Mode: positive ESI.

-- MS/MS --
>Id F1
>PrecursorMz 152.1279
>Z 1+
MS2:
73.065,1000 <C4H9O+>|78.999,263|79.997,93|83.997,65|88.004,260|89.002,80|89.060,539 <C4H9O2+>|91.009,111|100.014,134|111.020,62|
113.964,67|115.964,469|117.091,209 <C6H13O2+>|117.959,159|133.975,92|135.101,420 <C6H15O3+>|138.980,106|140.975,54
-> Tentatively 2-(2-Ethoxyethoxy)ethanol, CCOCCOCCO (C6H14O3, [M+NH4]+). Class: Organooxygen compounds. Observed at 11.5 min.
Chance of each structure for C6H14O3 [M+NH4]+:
- 2-(2-Ethoxyethoxy)ethanol, CCOCCOCCO: 0.67
- none of these: 0.33

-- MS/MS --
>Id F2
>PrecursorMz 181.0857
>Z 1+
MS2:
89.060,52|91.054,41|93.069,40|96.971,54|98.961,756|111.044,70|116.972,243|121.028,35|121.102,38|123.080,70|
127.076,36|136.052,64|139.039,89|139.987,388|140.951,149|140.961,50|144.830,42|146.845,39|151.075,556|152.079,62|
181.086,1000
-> Best ion formula, uncertain: C10H13O3+. Observed at 11.5 min.

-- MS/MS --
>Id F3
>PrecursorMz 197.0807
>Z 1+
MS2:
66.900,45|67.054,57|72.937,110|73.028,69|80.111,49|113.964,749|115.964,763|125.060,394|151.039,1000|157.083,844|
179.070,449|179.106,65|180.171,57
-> C10H13O4+; most likely C10H12O4 as [M+H]+. No structure assigned. Some main peaks are unassigned, so the spectrum may be mixed. Observed at 11.6 min.

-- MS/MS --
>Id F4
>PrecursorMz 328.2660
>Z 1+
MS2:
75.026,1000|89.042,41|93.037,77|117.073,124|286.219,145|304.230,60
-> Mass differences fit C3H6 to 286.219. Tentative formulas, best first: C19H38NOS+, score 0.57. Top candidate: [M+H]+ of C19H37NOS. If C19H38NOS+: main product ions: 286.219 C16H32NOS+, 117.073 C6H13S+, 93.037 C3H9OS+, 89.042 C4H9S+, 75.026 C3H7S+. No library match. Observed at 11.4 min.

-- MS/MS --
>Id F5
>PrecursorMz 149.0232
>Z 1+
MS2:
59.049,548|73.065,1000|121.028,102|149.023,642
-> The ion is C8H5O3+. A better scan would help confirm this. Some main peaks are unassigned, so the spectrum may be mixed. Observed at 11.6 min.

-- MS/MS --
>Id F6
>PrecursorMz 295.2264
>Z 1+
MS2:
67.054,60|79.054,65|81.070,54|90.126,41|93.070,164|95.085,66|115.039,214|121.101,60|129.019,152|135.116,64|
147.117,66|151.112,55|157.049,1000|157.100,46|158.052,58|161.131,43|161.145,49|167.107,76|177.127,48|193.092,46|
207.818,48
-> The ion is C18H31O3+. Some main peaks are unassigned, so the spectrum may be mixed. Observed at 11.5 min.

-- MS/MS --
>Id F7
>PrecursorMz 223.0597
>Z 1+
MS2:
97.969,105|113.964,288|137.964,262|138.972,50|140.962,57|141.959,272|149.023,1000 <C8H5O3+>|155.975,60|156.983,54|159.946,87|
177.055,72 <C10H9O3+>|182.962,93|190.026,104 <C10H6O4+•>|208.037,156 <C10H8O5+•>|223.060,659 <C11H11O5+ precursor>
-> C11H11O5+; most likely C11H10O5 as [M+H]+. No structure assigned. Observed at 11.5 min.
Chance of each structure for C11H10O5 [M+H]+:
- ethyl 2-(1,3-benzodioxol-5-yl)-2-oxoacetate, CCOC(=O)C(=O)c1ccc2c(c1)OCO2: 0.04
- 2-(2-oxopropoxycarbonyl)benzoic acid, CC(=O)COC(=O)c1ccccc1C(=O)O: 0.04
- 2-(oxiran-2-ylmethoxycarbonyl)benzoic acid, O=C(O)c1ccccc1C(=O)OCC1CO1: 0.04
- none of these: 0.88

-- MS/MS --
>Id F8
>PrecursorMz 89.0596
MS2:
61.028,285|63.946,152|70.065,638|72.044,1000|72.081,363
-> Mass differences fit C2H4 to 61.028. Low-mass fragments fit 61.028 C2H5O2+. Formula: undetermined. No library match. Observed at 11.4 min.

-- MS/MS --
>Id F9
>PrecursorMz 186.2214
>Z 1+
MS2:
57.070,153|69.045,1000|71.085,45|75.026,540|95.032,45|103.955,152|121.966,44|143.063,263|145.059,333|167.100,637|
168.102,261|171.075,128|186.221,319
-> The ion is C12H28N+. Possibly formed in the source. Some main peaks are unassigned, so the spectrum may be mixed. Observed at 11.5 min.

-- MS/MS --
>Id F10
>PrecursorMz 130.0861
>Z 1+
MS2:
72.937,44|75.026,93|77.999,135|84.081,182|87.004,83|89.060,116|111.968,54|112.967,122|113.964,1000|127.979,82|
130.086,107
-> C6H12NO2+; most likely C6H11NO2 as [M+H]+. No structure assigned. Some main peaks are unassigned, so the spectrum may be mixed. Observed at 11.4 min.

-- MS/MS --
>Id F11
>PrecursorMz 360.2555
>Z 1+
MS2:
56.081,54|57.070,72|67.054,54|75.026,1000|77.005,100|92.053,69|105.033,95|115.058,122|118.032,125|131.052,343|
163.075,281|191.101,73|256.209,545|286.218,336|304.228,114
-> Tentative formulas, best first: C19H38NO3S+, score 0.83. Top candidate: [M+H]+ of C19H37NO3S. If C19H38NO3S+: fragments: 286.218 C16H32NOS+, 256.209 C15H30NS+, 163.075 C10H11O2+, 131.052 C6H11OS+, 118.032 C4H8NOS+, 115.058 C6H11S+, 105.033 C7H5O+, 92.053 C3H10NS+, 77.005 C2H5OS+, 75.026 C3H7S+, 67.054 C5H7+, 57.070 C4H9+. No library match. Observed at 11.4 min.

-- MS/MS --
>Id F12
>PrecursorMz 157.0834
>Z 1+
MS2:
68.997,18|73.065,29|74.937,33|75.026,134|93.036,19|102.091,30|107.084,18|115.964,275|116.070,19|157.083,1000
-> The ion is C6H14NaO3+. This ion alone may not settle the call. Observed at 11.5 min.

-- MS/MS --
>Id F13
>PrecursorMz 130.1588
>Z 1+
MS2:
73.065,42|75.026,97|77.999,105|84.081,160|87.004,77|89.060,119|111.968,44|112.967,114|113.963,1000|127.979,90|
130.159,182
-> Best ion formula, uncertain: C8H20N+. Possibly formed in the source. Some main peaks are unassigned, so the spectrum may be mixed. Observed at 11.4 min.

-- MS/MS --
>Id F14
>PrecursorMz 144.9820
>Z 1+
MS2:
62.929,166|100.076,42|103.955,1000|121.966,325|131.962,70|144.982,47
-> Reads as inorganic or metal-containing ion. Observed at 11.6 min.

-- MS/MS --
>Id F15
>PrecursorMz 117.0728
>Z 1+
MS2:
59.049,130|70.065,99|75.026,1000 <C3H7S+>|76.025,45|88.076,139|89.059,209|93.036,93
-> C6H13S+; most likely C6H12S as [M+H]+. No structure assigned. A better scan would help confirm this. Observed at 11.5 min.

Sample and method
Listed for the study as a whole: Aspergillaceae sp., Meruliaceae sp.
Instrument: Q Exactive Plus
Material: unwetted wood shavings
Extract: 50/50 methanol/water
Project: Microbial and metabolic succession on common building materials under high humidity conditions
